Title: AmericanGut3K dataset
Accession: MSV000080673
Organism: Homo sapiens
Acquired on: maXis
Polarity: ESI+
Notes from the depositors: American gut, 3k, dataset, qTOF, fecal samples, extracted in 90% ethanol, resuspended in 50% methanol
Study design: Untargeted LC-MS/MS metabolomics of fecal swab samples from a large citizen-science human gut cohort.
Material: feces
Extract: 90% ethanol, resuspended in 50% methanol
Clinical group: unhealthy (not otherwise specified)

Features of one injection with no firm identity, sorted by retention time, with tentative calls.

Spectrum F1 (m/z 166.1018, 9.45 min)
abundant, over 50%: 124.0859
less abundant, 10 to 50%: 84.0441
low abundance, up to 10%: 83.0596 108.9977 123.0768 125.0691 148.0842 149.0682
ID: No confident formula. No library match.

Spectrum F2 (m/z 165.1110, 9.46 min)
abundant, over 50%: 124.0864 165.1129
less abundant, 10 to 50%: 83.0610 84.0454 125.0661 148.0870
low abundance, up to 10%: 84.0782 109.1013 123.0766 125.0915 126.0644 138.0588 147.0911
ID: By mass alone: 124.0864 C6H10N3+. No confident formula. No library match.

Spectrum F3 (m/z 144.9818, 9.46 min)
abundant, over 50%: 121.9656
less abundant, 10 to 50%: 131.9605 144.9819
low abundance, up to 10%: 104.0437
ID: Reads as inorganic or metal-containing ion. Confidence 0.80.

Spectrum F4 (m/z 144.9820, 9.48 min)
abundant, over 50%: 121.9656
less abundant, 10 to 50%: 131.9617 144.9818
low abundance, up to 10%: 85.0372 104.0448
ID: Reads as inorganic or metal-containing ion. Confidence 0.80.

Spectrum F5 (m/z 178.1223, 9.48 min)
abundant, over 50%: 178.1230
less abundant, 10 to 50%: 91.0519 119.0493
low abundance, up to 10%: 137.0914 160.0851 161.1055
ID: Composition C11H16NO+; not identified further.

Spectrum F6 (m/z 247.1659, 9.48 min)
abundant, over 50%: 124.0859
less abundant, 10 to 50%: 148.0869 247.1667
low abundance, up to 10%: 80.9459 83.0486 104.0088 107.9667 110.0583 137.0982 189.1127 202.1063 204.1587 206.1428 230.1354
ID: Ion formula probably C12H19N6+. This scan alone may not settle the call. Confidence 0.89.
Peak assignments: 124.0859 C6H10N3+ | 148.0869 C8H10N3+ loss of C4H9N3 | 247.1667 C12H19N6+ precursor

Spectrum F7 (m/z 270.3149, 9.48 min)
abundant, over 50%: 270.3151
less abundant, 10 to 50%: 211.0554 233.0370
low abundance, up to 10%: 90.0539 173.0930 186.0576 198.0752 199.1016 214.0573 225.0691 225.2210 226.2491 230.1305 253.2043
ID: Ion formula probably C18H40N+.

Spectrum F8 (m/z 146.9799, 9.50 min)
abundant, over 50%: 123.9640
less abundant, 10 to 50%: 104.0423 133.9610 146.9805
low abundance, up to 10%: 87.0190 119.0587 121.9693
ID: Reads as inorganic or metal-containing ion. Confidence 0.80.

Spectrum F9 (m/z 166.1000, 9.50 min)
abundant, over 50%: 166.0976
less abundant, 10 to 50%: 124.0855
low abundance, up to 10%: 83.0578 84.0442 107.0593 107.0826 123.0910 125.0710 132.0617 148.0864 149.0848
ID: No confident formula. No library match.

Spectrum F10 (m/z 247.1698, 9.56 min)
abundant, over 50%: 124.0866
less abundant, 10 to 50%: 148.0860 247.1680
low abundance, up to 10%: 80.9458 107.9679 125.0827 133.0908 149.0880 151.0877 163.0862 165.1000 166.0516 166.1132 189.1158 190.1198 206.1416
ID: Ion formula probably C16H23O2+. This scan alone may not settle the call. Some main peaks are unassigned, so the spectrum may be mixed.

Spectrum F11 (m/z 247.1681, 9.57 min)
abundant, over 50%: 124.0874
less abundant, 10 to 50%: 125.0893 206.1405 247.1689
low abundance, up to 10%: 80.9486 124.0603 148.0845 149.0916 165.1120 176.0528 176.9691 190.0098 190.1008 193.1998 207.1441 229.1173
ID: Ion formula probably C16H23O2+. This scan alone may not settle the call. Confidence 0.86.

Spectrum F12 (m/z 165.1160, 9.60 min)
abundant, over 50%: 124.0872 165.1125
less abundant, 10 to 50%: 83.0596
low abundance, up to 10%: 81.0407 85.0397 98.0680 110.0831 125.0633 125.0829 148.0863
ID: No confident formula. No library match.

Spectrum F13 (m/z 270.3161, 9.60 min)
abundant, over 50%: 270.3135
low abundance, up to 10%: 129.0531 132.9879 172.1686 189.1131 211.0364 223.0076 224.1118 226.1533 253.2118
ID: Composition C18H40N+; not identified further. This scan alone may not settle the call.

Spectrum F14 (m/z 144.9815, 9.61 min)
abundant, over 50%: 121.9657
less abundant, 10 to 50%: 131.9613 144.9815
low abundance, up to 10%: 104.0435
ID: Reads as inorganic or metal-containing ion. Confidence 0.80.

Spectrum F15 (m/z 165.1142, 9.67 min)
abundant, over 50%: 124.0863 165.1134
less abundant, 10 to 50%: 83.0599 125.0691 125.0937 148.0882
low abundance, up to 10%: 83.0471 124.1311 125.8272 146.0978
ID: Ion formula probably C8H13N4+. This scan alone may not settle the call. Confidence 0.58.
Peak assignments: 83.0599 C4H7N2+ loss of C4H6N2 | 124.0863 C6H10N3+ loss of C2H3N | 165.1134 C8H13N4+ precursor

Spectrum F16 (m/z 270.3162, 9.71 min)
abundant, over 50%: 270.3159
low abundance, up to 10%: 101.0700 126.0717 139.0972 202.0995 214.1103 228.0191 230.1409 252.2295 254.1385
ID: Ion formula probably C18H40N+. This scan alone may not settle the call.

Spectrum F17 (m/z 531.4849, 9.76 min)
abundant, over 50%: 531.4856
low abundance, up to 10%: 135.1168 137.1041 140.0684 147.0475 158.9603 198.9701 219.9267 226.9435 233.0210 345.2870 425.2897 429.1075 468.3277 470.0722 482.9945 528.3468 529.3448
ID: Composition C32H64N2NaO2+; not identified further. Another ion of the same compound would help confirm this.

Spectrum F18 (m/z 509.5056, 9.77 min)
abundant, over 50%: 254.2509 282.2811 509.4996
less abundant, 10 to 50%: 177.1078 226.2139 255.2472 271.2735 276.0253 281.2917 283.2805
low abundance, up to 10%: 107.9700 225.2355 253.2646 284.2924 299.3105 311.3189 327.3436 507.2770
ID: Ion formula probably C32H65N2O2+. This scan alone may not settle the call. Some main peaks are unassigned, so the spectrum may be mixed.

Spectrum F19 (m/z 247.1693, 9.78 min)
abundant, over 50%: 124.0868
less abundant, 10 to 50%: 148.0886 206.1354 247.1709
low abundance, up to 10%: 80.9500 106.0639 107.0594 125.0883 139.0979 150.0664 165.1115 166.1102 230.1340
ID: Composition C16H23O2+; not identified further. This scan alone may not settle the call.

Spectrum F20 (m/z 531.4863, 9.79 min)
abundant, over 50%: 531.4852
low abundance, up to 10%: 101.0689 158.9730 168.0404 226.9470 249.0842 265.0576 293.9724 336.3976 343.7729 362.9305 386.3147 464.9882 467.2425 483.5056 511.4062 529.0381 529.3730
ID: Ion formula probably C32H64N2NaO2+. Another ion of the same compound would help confirm this.

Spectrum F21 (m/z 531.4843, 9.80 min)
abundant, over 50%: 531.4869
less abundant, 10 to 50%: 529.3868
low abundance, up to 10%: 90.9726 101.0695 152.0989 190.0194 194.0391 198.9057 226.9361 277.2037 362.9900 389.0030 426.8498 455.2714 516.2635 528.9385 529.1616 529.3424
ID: Ion formula probably C32H64N2NaO2+. Another ion of the same compound would help confirm this.

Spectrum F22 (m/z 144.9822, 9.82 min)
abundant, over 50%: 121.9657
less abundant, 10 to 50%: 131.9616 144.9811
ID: Reads as inorganic or metal-containing ion. Confidence 0.80.

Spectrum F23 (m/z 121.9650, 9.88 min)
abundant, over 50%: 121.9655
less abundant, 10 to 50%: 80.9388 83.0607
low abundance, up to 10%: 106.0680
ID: Reads as inorganic or metal-containing ion. This scan alone may not settle the call. Confidence 0.73.

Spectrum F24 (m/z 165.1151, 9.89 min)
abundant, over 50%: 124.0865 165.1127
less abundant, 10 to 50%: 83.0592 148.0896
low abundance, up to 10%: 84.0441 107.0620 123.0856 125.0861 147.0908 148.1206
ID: No confident formula. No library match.

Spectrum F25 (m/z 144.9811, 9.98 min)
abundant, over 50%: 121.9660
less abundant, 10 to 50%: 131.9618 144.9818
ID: Reads as inorganic or metal-containing ion. Confidence 0.80.
